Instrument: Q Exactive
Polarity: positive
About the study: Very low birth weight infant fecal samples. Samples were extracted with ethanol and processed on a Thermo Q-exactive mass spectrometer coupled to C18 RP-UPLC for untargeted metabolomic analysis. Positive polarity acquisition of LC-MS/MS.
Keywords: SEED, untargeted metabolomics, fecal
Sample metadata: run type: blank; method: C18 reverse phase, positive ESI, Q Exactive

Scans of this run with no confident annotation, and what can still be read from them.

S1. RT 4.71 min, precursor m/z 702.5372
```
(87.0442,0.09) [C4H7O2+]
(89.0599,1.00) [C4H9O2+]
(133.0861,0.64) [C6H13O3+]
(177.1125,0.17) [C8H17O4+]
(226.9517,0.05)
(503.3064,0.05) [C22H47O12+ loss of C13H29N]
```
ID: Tentative composition C35H76NO12+. (p = 0.58).
Candidates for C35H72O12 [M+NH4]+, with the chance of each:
0.41 CCCCCCCCCCCCCOCCOCCOCCOCCOCCOCCOCCOCCOCCOCCOCCO
0.59 something else

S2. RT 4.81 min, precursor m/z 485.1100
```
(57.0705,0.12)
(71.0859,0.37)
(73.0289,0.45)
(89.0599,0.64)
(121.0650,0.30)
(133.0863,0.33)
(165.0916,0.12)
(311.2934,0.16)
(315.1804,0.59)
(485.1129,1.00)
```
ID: Small ions: 133.0863 C6H13O3+, 121.0650 C8H9O+, 89.0599 C4H9O2+, 73.0289 C3H5O2+, 71.0859 C5H11+, 57.0705 C4H9+. Possible markers: 133.0863 (polyethylene glycol unit), 89.0599 (polyethylene glycol unit). Formula: undetermined. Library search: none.

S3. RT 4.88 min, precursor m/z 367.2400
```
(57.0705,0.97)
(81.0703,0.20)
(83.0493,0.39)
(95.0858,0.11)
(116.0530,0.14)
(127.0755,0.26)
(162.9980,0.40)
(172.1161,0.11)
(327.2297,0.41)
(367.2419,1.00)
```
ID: Small ions: 127.0755 C7H11O2+, 95.0858 C7H11+, 83.0493 C5H7O+, 81.0703 C6H9+, 57.0705 C4H9+. Formula: undetermined. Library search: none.

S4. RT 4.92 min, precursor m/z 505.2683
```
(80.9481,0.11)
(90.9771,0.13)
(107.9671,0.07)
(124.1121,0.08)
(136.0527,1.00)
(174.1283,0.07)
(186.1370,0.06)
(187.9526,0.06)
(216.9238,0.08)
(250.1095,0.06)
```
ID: Small ions: 174.1283 C12H16N+, 124.1121 C8H14N+. Formula: undetermined. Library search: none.

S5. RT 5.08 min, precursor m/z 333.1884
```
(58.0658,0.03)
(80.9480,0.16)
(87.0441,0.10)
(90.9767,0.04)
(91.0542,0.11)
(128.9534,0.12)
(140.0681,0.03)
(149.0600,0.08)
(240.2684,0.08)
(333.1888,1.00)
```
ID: Small ions: 91.0542 C7H7+, 87.0441 C4H7O2+, 58.0658 C3H8N+. Possible markers: 91.0542 (benzyl or tropylium). Formula: undetermined. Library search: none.

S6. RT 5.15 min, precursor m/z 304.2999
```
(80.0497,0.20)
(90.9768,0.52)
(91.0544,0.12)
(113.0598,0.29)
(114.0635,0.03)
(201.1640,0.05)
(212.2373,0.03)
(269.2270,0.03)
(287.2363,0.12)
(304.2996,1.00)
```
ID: The ion is C21H38N+. This scan alone may not settle the call.

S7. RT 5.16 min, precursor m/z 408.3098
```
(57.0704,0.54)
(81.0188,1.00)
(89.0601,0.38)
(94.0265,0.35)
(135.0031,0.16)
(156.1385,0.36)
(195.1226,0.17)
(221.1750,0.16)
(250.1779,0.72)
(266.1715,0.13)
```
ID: Small ions: 156.1385 C9H18NO+, 89.0601 C4H9O2+, 57.0704 C4H9+. Possible markers: 89.0601 (polyethylene glycol unit). Formula: undetermined. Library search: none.

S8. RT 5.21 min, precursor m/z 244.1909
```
(69.0703,0.22) [C5H9+ loss of C8H17NO3]
(81.0701,0.39) [C6H9+ loss of C7H17NO3]
(83.0858,0.37) [C6H11+ loss of C7H15NO3]
(90.9768,0.48)
(95.0857,0.25) [C7H11+ loss of C6H15NO3]
(97.1014,0.35) [C7H13+ loss of C6H13NO3]
(107.9669,1.00)
(163.1485,0.55) [C12H19+ loss of CH7NO3]
(181.1590,0.43) [C12H21O+ loss of CH5NO2]
(184.8896,0.28)
```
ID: C13H26NO3+; most likely C13H25NO3 as [M+H]+. No structure assigned. (p = 0.93).
Candidates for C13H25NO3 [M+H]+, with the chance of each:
0.12 13-amino-13-oxotridecanoic acid, NC(=O)CCCCCCCCCCCC(=O)O (in silico)
0.88 something else

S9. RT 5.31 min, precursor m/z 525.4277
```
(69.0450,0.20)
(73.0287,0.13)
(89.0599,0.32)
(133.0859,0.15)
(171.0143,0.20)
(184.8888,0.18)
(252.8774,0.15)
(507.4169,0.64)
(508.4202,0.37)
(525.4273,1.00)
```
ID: Precursor loses H2O to 507.4169. Small ions: 89.0599 C4H9O2+, 73.0287 C3H5O2+, 69.0450 C3H5N2+. Possible markers: 89.0599 (polyethylene glycol unit). Formula: undetermined. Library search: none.

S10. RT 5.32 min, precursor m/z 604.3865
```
(80.9481,0.11)
(87.0444,0.42) [C4H7O2+]
(90.9766,0.09)
(121.0651,0.07) [C8H9O+]
(177.1275,1.00) [C12H17O+]
(207.1019,0.49) [C12H15O3+]
(208.1056,0.07)
(216.9226,0.07)
(263.1634,0.47) [C16H23O3+]
(595.4968,0.08)
```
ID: [M+NH4]+ of C34H50O8, probably Cc1cc(CCC(=O)OCCOCCOCCOC(=O)CCc2cc(C)c(O)c(C(C)(C)C)c2)cc(C(C)(C)C)c1O. Class: Benzene and substituted derivatives. (p = 0.82).
Candidates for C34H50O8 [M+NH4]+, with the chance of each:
0.82 Cc1cc(CCC(=O)OCCOCCOCCOC(=O)CCc2cc(C)c(O)c(C(C)(C)C)c2)cc(C(C)(C)C)c1O
0.18 something else

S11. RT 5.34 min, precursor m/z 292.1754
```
(55.0185,0.19) [C3H3O+]
(59.0497,0.04) [C3H7O+]
(80.9481,0.13)
(81.0701,0.04) [C6H9+]
(87.0443,0.50) [C4H7O2+]
(90.9769,0.10)
(95.0858,0.06) [C7H11+ loss of C6H15NO6]
(113.0599,1.00) [C6H9O2+ loss of C7H17NO4]
(172.0968,0.04) [C8H14NO3+ loss of C5H12O3]
(184.8890,0.13)
```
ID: Tentative composition C13H26NO6+. (p = 0.66)

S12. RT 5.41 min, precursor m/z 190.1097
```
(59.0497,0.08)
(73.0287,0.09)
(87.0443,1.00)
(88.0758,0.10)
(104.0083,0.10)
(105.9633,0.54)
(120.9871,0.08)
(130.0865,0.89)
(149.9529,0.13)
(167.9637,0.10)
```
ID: Tentative composition C9H12N5+. The call may need more than this one scan. Much of the strong signal is not assigned to this ion.

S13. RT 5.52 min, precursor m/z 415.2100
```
(55.0547,0.04) [C4H7+]
(73.0287,0.08) [C3H5O2+]
(80.9481,0.18)
(81.0702,0.06) [C6H9+]
(83.0857,0.38) [C6H11+]
(95.0856,0.10) [C7H11+]
(119.0857,1.00) [C9H11+]
(120.0886,0.12)
(135.0807,0.10) [C9H11O+]
(173.1173,0.04) [C9H17O3+]
```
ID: Tentative composition C22H32NaO6+. (p = 0.57)

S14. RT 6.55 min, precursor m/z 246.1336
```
(87.0442,0.70) [C4H7O2+ loss of C7H13NO3]
(88.0474,0.04)
(101.0599,0.36) [C5H9O2+ loss of C6H11NO3]
(124.0871,1.00)
(130.0864,0.04) [C6H12NO2+ loss of C5H8O3]
(172.0971,0.31) [C8H14NO3+ loss of C3H6O2]
(186.1127,0.23) [C9H16NO3+ loss of C2H4O2]
(246.1337,0.04) [C11H20NO5+ precursor]
```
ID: C11H20NO5+; most likely C11H19NO5 as [M+H]+. No structure assigned. Class: Carboxylic acids and derivatives. (p = 0.91).
Candidates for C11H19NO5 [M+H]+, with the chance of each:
0.14 CCC(=O)OCCN(CCOC(C)=O)C(C)=O (in silico)
0.05 CCC(=O)N(CCOC(C)=O)CCOC(C)=O (in silico)
0.81 something else

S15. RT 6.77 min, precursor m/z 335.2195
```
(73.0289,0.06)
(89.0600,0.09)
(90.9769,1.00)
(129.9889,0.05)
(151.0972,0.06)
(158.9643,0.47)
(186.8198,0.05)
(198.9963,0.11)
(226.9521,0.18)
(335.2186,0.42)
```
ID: Small ions: 89.0600 C4H9O2+, 73.0289 C3H5O2+. Formula: undetermined. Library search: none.

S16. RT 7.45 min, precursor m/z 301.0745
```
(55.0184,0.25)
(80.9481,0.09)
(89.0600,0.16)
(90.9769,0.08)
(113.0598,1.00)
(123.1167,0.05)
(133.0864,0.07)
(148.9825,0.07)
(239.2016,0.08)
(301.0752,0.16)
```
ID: Tentative composition C18H15NaOP+. This ion alone may not settle the call. Much of the strong signal is not assigned to this ion.

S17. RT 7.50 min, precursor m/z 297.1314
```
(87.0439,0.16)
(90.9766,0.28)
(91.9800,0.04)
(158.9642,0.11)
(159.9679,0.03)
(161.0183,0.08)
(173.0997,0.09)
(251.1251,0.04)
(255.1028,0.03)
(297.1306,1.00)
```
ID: Precursor loses CH2O2 to 251.1251. Small ions: 87.0439 C4H7O2+. Formula: undetermined. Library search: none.

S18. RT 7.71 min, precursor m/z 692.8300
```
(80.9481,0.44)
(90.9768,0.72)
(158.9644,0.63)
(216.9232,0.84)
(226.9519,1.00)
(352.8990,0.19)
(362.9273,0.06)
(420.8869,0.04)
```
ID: Likely inorganic or metal-containing ion. (p = 0.80)

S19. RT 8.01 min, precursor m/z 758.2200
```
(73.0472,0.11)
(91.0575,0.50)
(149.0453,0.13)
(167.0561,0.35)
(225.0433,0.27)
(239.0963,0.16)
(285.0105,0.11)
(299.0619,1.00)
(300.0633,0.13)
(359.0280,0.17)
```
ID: Likely siloxane background ion. (p = 0.95)

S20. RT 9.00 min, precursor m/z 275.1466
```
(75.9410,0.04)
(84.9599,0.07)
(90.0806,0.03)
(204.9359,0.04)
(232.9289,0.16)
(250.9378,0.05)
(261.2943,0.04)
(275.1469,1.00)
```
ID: The ion is C11H24NaO6+. This ion alone may not settle the call.
